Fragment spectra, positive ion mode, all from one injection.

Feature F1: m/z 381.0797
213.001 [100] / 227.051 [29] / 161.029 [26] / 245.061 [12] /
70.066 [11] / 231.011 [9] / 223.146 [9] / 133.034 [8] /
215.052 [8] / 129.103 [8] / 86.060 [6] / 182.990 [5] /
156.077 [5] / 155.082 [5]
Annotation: Low-mass fragments fit 156.077 C6H10N3O2+, 129.103 C6H13N2O+, 86.060 C4H8NO+, 70.066 C4H8N+. Formula candidates: C14H17N6O3S2+, score 0.49. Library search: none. RT 18 s.

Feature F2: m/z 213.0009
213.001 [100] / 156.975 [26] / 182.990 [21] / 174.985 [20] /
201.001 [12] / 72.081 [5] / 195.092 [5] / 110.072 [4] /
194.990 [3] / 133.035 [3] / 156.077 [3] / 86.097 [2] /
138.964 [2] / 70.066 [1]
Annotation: Neutral losses: H2O to 194.990, CH2O to 182.990, HPO3 to 133.035. No confident formula. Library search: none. RT 19 s.

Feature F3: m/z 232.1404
70.066 [100] "C4H8N+" / 232.140 [67] "precursor" / 174.127 [33] / 173.092 [28] "C7H13N2O3+ loss of CH5N3" /
215.114 [25] "C8H15N4O3+ loss of NH3" / 60.056 [24] / 221.101 [16] / 158.059 [16] /
159.068 [15] / 172.108 [14] "C7H14N3O2+ loss of CH4N2O" / 112.087 [13] "C5H10N3+" / 100.051 [13] "C3H6N3O+" /
175.120 [11] "C6H15N4O2+ loss of C2H3NO" / 116.071 [10] "C5H10NO2+"
Annotation: Tentatively Gly-Arg, N=C(N)NCCCC(NC(=O)CN)C(=O)O or a related isomer (C8H17N5O3, [M+H]+). RT 20 s.
Possible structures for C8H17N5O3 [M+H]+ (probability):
Gly-Arg, N=C(N)NCCCC(NC(=O)CN)C(=O)O 61%
Arginylglycine, N=C(N)NCCCC(N)C(=O)NCC(=O)O 3%
none of these 36%

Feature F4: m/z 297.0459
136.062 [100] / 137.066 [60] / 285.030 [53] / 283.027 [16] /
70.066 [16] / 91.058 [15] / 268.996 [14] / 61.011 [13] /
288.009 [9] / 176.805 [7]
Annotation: Low-mass fragments fit 70.066 C4H8N+. No confident formula. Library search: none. RT 20 s.

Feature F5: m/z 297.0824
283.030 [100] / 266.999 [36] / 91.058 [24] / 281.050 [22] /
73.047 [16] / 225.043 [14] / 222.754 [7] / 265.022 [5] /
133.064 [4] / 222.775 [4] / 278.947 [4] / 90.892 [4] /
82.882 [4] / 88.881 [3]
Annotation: Probably not a sample metabolite as such: iron adduct ion, FeC10H25O4S+. RT 160 s.

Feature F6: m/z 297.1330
133.065 [100] "C9H9O+" / 283.030 [13] / 69.034 [4] / 267.000 [3] /
91.058 [3]
Annotation: C15H21O6+; most likely C15H20O6 as [M+H]+. No structure assigned. RT 269 s.

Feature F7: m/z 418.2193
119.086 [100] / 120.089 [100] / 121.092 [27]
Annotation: Low-mass fragments fit 119.086 C9H11+. Formula candidates: C19H36N3O3S2+, score 0.09. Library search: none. RT 296 s.

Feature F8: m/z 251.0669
84.081 [100] "C5H10N+" / 251.068 [36] "precursor" / 85.089 [23] / 218.086 [10] /
223.195 [6] / 136.021 [5] "C7H6NS+" / 116.053 [4] "C5H10NS+" / 163.828 [4] /
195.102 [3] / 105.939 [3]
Annotation: C12H15N2S2+; most likely C12H14N2S2 as [M+H]+. No structure assigned. RT 341 s.
Possible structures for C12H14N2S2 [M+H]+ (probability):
2-piperidin-1-ylsulfanyl-1,3-benzothiazole, c1ccc2sc(SN3CCCCC3)nc2c1 19%
none of these 81%

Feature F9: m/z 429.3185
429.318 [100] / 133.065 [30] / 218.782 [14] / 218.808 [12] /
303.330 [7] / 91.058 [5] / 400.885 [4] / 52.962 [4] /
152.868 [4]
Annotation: The ion is C22H46NaO6+. This ion alone may not settle the call. RT 342 s.

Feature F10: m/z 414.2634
119.086 [100] "C9H11+" / 219.007 [36] / 135.081 [13] "C9H11O+" / 303.324 [10] /
107.086 [7] "C8H11+" / 408.828 [5] / 152.119 [5]
Annotation: Ion formula probably C25H36NO4+. RT 344 s.

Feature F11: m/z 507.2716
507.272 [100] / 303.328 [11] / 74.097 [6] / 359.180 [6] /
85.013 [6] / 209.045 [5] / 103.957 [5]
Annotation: The ion is C29H40NaO6+. This ion alone may not settle the call. RT 355 s.

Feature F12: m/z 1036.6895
86.097 [100] "C5H12N+" / 227.175 [23] "C12H23N2O2+" / 84.045 [19] "C4H6NO+" / 199.180 [18] "C11H23N2O+" /
102.055 [17] "C4H8NO2+" / 219.235 [15] / 352.246 [12] "C16H30N7O2+" / 370.257 [12] "C16H32N7O3+" /
201.123 [11] "C9H17N2O3+" / 483.341 [11] / 72.081 [11] "C4H10N+" / 328.186 [11] /
441.268 [10] / 229.119 [8]
Annotation: C53H94N7O13+; most likely C53H93N7O13 as [M+H]+. No structure assigned. Class: Peptidomimetics. RT 365 s.
Possible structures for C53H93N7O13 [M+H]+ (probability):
Surfactin C, CC(C)CCCCCCCCCC1CC(O)=NC(CCC(=O)O)C(O)=NC(CC(C)C)C(O)=NC(CC(C)C)C(O)=NC(C(C)C)C(O)=NC(CC(=O)O)C(O)=NC(CC(C)C)C(O)=NC(CC(C)C)C(=O)O1 30%
CCCCCCCCCCCCC1CC(=O)NC(CCC(=O)O)C(=O)NC(CC(C)C)C(=O)NC(CC(C)C)C(=O)NC(C(C)C)C(=O)NC(CC(=O)O)C(=O)NC(CC(C)C)C(=O)NC(CC(C)C)C(=O)O1 15%
CC(C)CCCCCCCCCCC1OC(=O)C(CC(C)C)NC(=O)C(CC(C)C)NC(=O)C(CC(=O)O)NC(=O)C(C(C)C)NC(=O)C(CC(C)C)NC(=O)C(CC(C)C)NC(=O)C(CCC(=O)O)NC1=O 7%
CCC(C)CCCCCCCCC1CC(O)=NC(CCC(=O)O)C(O)=NC(CC(C)C)C(O)=NC(CC(C)C)C(O)=NC(C(C)C)C(O)=NC(CC(=O)O)C(O)=NC(CC(C)C)C(O)=NC(CC(C)C)C(=O)O1 6%
CCC(C)CCCCCCCCC1CC(=O)NC(CCC(=O)O)C(=O)NC(CC(C)C)C(=O)NC(CC(C)C)C(=O)NC(C(C)C)C(=O)NC(CC(=O)O)C(=O)NC(CC(C)C)C(=O)NC(C(C)CC)C(=O)O1 5%
none of these 37%

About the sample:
Instrument: Q Exactive HF
Run type: medium control
Project: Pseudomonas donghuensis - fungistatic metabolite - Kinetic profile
Keywords: Natural compounds, rhizobacteria, Membrane protein
